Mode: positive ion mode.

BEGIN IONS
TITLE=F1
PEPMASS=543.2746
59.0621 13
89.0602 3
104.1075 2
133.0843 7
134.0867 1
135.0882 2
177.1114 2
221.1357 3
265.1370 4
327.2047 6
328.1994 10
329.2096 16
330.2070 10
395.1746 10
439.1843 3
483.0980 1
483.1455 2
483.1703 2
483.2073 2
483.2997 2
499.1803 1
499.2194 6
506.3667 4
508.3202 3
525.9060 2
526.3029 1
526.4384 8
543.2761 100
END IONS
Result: By mass alone: 104.1075 C5H14NO+, 89.0602 C4H9O2+. Often a marker: 89.0602 (polyethylene glycol unit); isomers are possible. RT = 2.4 min

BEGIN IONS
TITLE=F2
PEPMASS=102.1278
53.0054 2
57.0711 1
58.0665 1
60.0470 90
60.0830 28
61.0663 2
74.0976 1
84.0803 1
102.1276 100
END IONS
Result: Ion formula probably C6H16N+. RT = 2.4 min

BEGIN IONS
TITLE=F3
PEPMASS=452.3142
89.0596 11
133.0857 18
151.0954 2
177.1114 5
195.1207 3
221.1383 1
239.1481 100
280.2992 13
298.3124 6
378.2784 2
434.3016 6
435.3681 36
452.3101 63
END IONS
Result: Ion formula probably C22H47NO6P+. This scan alone may not settle the call. RT = 2.5 min

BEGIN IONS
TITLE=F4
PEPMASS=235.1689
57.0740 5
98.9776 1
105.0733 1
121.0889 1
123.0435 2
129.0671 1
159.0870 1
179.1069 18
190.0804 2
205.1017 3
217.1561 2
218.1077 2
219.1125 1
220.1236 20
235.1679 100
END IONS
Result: The ion is C15H23O2+. RT = 2.5 min

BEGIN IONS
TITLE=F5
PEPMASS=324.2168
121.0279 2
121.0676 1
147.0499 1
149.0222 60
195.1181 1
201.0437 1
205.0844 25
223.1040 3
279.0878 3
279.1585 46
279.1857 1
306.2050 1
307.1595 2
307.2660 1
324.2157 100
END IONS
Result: The ion is C18H30NO4+. This scan alone may not settle the call. RT = 2.5 min.
Peak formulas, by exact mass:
149.0222 C8H5O3+
279.1585 C16H23O4+ (C2H7N lost)
324.2157 precursor

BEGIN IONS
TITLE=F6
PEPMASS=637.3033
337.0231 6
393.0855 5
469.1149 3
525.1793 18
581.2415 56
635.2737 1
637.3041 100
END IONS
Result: Ion formula probably C33H51O8P2+. Another ion of the same compound would help confirm this. RT = 2.6 min.
Peak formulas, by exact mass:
393.0855 C15H23O8P2+
469.1149 C21H27O8P2+
525.1793 C25H35O8P2+
581.2415 C29H43O8P2+ (C4H8 lost)
637.3041 precursor

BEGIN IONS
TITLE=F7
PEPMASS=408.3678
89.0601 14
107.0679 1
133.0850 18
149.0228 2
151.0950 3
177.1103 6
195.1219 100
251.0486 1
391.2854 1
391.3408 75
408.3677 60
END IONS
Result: [M+NH4]+ of C22H46O5; a weak lead is 2-[2-[2-(2-tetradecoxyethoxy)ethoxy]ethoxy]ethanol, CCCCCCCCCCCCCCOCCOCCOCCOCCO or something close to it. Likely class: Organooxygen compounds. RT = 2.6 min.
Possible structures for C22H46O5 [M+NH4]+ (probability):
2-[2-[2-(2-tetradecoxyethoxy)ethoxy]ethoxy]ethanol, CCCCCCCCCCCCCCOCCOCCOCCOCCO, p=0.51
other, p=0.49
Peak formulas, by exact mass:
195.1219 C8H19O5+
391.3408 C22H47O5+ (NH3 lost)
408.3677 precursor

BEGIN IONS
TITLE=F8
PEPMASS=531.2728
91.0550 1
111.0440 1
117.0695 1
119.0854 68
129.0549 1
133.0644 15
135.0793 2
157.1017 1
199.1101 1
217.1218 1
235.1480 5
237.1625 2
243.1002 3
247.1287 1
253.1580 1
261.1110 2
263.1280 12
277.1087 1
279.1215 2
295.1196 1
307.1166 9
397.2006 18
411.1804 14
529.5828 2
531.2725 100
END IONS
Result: Ion formula probably C33H39O6+. Another ion of the same compound would help confirm this. RT = 2.6 min.
Peak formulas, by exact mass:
119.0854 C9H11+
133.0644 C9H9O+
235.1480 C18H19+
243.1002 C15H15O3+
263.1280 C15H19O4+
307.1166 C16H19O6+
397.2006 C24H29O5+
411.1804 C24H27O6+
531.2725 precursor

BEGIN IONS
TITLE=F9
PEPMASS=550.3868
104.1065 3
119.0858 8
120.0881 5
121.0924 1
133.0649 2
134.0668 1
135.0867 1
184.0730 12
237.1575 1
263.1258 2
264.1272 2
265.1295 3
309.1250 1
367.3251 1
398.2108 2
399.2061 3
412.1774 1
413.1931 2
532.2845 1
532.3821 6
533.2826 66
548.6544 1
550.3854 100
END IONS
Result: The ion is C28H57NO7P+. This scan alone may not settle the call. RT = 2.6 min

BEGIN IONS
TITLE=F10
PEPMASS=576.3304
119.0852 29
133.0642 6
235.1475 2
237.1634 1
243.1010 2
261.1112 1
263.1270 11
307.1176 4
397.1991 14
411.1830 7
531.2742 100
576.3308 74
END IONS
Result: Neutral losses: C2H7N to 531.2742. By mass alone: 119.0852 C9H11+. Candidate ion formulas, none certain: C35H46NO6+, score 0.40. RT = 2.6 min

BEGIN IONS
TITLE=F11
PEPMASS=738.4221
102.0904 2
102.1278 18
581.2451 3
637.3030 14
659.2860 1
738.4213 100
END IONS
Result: By mass alone: 102.1278 C6H16N+. Candidate ion formulas, none certain: C35H64NO15+, score 0.13. RT = 2.6 min

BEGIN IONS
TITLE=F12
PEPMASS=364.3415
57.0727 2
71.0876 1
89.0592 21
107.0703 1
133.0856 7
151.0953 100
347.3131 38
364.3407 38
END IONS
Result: [M+NH4]+ of C20H42O4; probably 2-[2-(2-tetradecoxyethoxy)ethoxy]ethanol, CCCCCCCCCCCCCCOCCOCCOCCO or a near isomer. Likely class: Organooxygen compounds. RT = 2.7 min.
Possible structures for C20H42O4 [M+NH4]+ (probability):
2-[2-(2-tetradecoxyethoxy)ethoxy]ethanol, CCCCCCCCCCCCCCOCCOCCOCCO, p=0.72
other, p=0.28
Peak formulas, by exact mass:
151.0953 C6H15O4+
347.3131 C20H43O4+ (NH3 lost)
364.3407 precursor

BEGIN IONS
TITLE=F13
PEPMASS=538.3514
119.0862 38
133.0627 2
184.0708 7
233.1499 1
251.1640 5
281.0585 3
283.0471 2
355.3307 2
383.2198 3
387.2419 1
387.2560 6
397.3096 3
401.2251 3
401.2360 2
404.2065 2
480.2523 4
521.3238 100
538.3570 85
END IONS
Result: Neutral losses: NH3 to 521.3238. By mass alone: 119.0862 C9H11+. RT = 2.7 min

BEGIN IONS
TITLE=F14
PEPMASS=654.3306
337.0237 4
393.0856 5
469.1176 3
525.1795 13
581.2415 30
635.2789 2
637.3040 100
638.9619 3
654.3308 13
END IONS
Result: [M+NH4]+ of C33H50O8P2; best candidate, uncertain: CC(C)(C)c1ccc(OP2(=O)OCC3(CO2)COP(=O)(Oc2ccc(C(C)(C)C)cc2C(C)(C)C)OC3)c(C(C)(C)C)c1. RT = 2.7 min.
Possible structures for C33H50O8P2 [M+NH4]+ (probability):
CC(C)(C)c1ccc(OP2(=O)OCC3(CO2)COP(=O)(Oc2ccc(C(C)(C)C)cc2C(C)(C)C)OC3)c(C(C)(C)C)c1, p=0.63
other, p=0.37
Peak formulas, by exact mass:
393.0856 C15H23O8P2+
525.1795 C25H35O8P2+
581.2415 C29H43O8P2+ (C4H11N lost)
637.3040 C33H51O8P2+ (NH3 lost)
654.3308 precursor

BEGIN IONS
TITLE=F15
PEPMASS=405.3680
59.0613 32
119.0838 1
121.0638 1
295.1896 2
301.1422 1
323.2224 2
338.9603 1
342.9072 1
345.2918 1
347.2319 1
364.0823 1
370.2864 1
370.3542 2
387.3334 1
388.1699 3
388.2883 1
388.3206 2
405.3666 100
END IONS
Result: Ion formula probably C22H49N2O4+. Another ion of the same compound would help confirm this. RT = 2.8 min.
Peak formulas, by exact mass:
59.0613 C2H7N2+
405.3666 precursor

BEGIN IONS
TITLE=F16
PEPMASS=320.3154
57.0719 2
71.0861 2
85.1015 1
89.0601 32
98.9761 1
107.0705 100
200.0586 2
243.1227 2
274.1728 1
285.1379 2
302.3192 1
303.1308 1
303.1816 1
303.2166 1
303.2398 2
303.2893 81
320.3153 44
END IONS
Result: [M+NH4]+ of C18H38O3; a weak lead is 2-(2-tetradecoxyethoxy)ethanol, CCCCCCCCCCCCCCOCCOCCO or something close to it. RT = 2.8 min.
Possible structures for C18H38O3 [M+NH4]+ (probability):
2-(2-tetradecoxyethoxy)ethanol, CCCCCCCCCCCCCCOCCOCCO, p=0.62
other, p=0.38
Peak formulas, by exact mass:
107.0705 C4H11O3+
303.2893 C18H39O3+ (NH3 lost)
320.3153 precursor

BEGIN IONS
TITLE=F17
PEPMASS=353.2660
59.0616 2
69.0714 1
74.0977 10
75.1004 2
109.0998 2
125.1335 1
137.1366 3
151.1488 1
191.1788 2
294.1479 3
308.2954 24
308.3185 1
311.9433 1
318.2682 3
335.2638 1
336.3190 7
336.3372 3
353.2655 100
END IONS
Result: The ion is C19H38NaO4+. Another ion of the same compound would help confirm this. RT = 2.8 min

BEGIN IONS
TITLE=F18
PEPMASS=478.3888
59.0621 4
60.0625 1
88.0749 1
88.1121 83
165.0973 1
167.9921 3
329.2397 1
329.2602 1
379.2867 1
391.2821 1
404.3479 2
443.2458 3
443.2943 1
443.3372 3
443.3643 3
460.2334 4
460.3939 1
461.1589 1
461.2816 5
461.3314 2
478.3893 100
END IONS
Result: The ion is C29H52NO4+. This scan alone may not settle the call. RT = 2.9 min.
Peak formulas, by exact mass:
88.1121 C5H14N+
478.3893 precursor

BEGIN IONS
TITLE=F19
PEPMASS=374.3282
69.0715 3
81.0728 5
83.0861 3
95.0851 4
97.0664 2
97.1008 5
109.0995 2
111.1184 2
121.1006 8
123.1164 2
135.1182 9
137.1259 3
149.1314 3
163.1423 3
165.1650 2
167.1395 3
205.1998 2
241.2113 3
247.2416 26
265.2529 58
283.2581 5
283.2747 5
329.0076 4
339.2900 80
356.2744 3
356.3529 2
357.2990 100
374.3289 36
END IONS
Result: Probably MG 18:1, C21H40O4, as [M+NH4]+. RT = 2.9 min.
Peak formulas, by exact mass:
95.0851 C7H11+
97.1008 C7H13+
121.1006 C9H13+
247.2416 C18H31+
265.2529 C18H33O+
339.2900 C21H39O3+ (H2O + NH3 lost)
357.2990 C21H41O4+ (NH3 lost)
374.3289 precursor

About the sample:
Sample origin: Mus musculus
Study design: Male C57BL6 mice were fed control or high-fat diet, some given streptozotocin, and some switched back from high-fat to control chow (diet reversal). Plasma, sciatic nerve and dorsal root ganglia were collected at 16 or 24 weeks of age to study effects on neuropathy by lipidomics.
Run details: strain: C57BL/6; material: sciatic nerve; time: 24 weeks of age; treatment: high-fat diet
Data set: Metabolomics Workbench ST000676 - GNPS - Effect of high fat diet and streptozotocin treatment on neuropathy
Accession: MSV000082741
